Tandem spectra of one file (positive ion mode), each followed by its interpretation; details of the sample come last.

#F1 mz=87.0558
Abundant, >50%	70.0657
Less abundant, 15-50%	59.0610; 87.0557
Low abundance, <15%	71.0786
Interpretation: Composition C3H7N2O+; not identified further. A better scan would help confirm this. RT = 532 s

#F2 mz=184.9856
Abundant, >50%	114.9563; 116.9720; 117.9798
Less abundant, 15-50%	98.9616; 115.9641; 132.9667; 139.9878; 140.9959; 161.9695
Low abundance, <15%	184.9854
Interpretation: Reads as inorganic or metal-containing ion. (p = 0.80). RT = 531 s

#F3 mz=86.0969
Abundant, >50%	86.0968 [precursor]
Less abundant, 15-50%	58.0657 [C3H8N+ (C2H4 lost)]; 69.0704 [C5H9+ (NH3 lost)]
Low abundance, <15%	57.0581; 69.0340; 70.9513; 71.0734; 72.0597
Interpretation: Likely formula C5H11N ([M+H]+, ion C5H12N+). (p = 0.76). RT = 532 s.
Candidates for C5H11N [M+H]+, with the chance of each: 0.18 2-ethyl-3-methylaziridine, CCC1NC1C; 0.13 2-ethyl-2-methylaziridine, CCC1(C)CN1; 0.12 Piperidine, C1CCNCC1; 0.09 3-methylbut-3-en-2-amine, C=C(C)C(C)N; 0.08 3-methylbut-1-en-1-amine, CC(C)C=CN; 0.40 not listed

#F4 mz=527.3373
Abundant, >50%	133.1011 [C10H13+]
Less abundant, 15-50%	91.0546 [C7H7+]; 105.0700 [C8H9+]
Low abundance, <15%	69.8953; 147.0802 [C10H11O+]; 183.0648 [C9H11O4+]
Interpretation: Tentative composition C32H47O6+. (p = 0.78). RT = 530 s

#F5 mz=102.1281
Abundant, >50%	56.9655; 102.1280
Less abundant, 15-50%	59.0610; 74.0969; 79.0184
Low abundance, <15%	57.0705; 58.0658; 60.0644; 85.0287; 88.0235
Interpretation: Tentative composition C6H16N+. RT = 535 s

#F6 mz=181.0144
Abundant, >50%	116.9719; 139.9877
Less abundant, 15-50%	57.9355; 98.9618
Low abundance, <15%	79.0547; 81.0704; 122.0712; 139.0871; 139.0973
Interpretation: Reads as inorganic or metal-containing ion. (p = 0.80). RT = 535 s

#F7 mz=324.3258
Abundant, >50%	324.3256 [precursor]
Less abundant, 15-50%	55.0549 [C4H7+]; 57.0706 [C4H9+]; 69.0705 [C5H9+]; 71.0860 [C5H11+]; 81.0703 [C6H9+]; 83.0859 [C6H11+]; 97.1013 [C7H13+]; 289.2896 [C21H37+ (H2O + NH3 lost)]; 307.2987 [C21H39O+ (NH3 lost)]
Interpretation: Probably FA 21:1 amide, C21H41NO, as [M+H]+. (p = 0.74). RT = 533 s

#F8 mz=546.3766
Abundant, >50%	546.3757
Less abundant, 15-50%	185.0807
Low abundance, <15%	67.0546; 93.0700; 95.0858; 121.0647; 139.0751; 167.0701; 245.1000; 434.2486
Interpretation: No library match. Formula: undetermined. Low-mass fragments fit 95.0858 C7H11+, 93.0700 C7H9+, 67.0546 C5H7+. RT = 533 s

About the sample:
Mass spectrometer: Q Exactive Plus
Method: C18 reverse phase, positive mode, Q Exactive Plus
Material: backyard soil
Extract: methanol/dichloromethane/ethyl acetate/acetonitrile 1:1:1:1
State: CA
Setting: city: Rio Linda
Project: Universtiy of Oklahoma USA soils 2019
Keywords: soil, citizen science
